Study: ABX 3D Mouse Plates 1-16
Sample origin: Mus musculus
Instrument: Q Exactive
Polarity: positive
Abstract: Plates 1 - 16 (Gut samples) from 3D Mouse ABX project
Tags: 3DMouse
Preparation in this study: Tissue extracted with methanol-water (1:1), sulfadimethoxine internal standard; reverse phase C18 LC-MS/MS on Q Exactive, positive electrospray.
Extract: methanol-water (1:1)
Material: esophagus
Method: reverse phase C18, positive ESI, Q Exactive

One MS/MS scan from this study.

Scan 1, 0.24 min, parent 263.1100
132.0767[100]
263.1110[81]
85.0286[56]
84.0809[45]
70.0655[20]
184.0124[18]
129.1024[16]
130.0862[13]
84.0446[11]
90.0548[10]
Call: Low-mass fragments fit 130.0862 C6H12NO2+, 129.1024 C6H13N2O+, 90.0548 C3H8NO2+, 85.0286 C4H5O2+, 84.0809 C5H10N+, 84.0446 C4H6NO+, 70.0655 C4H8N+. Possible markers: 84.0809 (lysine or pipecolate immonium), 70.0655 (proline immonium). Tentative formulas, best first: C7H15N6O5+, score 0.13.
